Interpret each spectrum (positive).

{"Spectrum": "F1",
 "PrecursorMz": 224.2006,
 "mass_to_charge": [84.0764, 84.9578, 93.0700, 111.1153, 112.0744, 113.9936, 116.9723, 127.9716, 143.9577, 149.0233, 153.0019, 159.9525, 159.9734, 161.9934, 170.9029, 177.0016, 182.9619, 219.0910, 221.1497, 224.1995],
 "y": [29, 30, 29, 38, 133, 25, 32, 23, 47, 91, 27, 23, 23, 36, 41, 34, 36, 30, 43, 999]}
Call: Best ion formula, uncertain: C14H26NO+. Observed at 4.8 min.

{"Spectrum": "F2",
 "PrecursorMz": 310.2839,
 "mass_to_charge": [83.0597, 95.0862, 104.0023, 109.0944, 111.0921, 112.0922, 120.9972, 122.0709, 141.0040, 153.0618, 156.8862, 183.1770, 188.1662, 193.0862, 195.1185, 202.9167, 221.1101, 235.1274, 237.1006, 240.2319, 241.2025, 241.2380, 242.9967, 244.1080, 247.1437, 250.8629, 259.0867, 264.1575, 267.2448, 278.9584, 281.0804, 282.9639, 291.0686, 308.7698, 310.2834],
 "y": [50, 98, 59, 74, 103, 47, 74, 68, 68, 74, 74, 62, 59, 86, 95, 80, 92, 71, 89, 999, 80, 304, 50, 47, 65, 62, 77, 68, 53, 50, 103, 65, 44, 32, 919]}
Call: Fragments with one fitting formula: 83.0597 C4H7N2+. Observed at 4.3 min.

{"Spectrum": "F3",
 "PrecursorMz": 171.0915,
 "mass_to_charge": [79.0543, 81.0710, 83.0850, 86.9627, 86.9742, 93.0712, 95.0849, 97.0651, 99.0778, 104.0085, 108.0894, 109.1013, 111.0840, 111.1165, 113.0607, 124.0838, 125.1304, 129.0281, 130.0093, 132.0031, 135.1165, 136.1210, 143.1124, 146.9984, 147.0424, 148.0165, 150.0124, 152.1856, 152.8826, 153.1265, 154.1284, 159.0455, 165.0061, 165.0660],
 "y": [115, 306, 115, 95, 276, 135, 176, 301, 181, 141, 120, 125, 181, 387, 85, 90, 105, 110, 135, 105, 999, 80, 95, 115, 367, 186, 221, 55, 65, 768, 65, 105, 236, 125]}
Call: Fragments with one fitting formula: 135.1165 C10H15+, 111.1165 C8H15+, 95.0849 C7H11+, 83.0850 C6H11+. Observed at 3.8 min.

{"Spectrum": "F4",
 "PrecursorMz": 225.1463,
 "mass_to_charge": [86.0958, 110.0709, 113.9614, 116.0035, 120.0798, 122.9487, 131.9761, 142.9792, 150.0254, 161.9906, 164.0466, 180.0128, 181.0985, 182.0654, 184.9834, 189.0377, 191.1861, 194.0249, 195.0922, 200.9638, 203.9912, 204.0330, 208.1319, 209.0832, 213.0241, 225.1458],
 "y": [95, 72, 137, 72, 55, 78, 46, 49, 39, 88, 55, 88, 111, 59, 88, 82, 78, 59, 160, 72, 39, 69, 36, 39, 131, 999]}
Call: Fragments with one fitting formula: 110.0709 C5H8N3+, 86.0958 C5H12N+. Commonly read as 110.0709 (histidine immonium), 86.0958 (leucine or isoleucine immonium), though other structures fit. Observed at 3.8 min.

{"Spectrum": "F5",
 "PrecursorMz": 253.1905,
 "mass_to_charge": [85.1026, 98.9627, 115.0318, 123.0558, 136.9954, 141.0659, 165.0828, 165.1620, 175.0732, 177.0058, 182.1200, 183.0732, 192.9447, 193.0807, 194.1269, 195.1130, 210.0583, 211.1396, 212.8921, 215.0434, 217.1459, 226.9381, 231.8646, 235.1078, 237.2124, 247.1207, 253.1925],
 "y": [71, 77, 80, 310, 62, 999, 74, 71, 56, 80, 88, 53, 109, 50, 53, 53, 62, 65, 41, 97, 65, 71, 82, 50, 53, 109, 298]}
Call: Best ion formula, uncertain: C14H25N2O2+. Estimated probability 0.54. Observed at 4.5 min.
Assigned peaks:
  141.0659: C6H9N2O2+ loss of C8H16
  165.1620: C12H21+ loss of C2H4N2O2
  253.1925: C14H25N2O2+ (precursor)

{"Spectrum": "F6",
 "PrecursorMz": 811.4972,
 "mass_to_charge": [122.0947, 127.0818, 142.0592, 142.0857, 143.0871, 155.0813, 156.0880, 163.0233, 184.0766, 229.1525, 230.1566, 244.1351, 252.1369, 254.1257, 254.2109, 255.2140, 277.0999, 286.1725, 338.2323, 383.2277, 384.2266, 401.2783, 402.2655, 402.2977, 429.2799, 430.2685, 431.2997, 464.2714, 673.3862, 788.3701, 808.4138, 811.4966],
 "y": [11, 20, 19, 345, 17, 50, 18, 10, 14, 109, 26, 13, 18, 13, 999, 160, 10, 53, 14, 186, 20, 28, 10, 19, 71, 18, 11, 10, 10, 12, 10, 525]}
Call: Fragments with one fitting formula: 155.0813 C7H11N2O2+, 142.0857 C7H12NO2+. Observed at 3.5 min.

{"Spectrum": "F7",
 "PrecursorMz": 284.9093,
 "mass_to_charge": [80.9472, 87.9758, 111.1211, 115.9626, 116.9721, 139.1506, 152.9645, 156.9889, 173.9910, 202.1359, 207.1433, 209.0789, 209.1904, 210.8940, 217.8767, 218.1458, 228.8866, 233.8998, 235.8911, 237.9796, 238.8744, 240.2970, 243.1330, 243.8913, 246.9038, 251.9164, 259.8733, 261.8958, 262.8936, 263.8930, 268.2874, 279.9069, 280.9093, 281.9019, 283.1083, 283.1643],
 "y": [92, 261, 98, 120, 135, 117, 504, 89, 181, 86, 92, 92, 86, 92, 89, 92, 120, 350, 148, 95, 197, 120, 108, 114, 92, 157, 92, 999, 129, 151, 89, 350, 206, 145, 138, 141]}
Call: Likely inorganic or metal-containing ion. Estimated probability 0.65. Observed at 9.3 min.

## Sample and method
MS platform: maXis
This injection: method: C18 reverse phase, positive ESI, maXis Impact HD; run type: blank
Project: HMP cultures full set
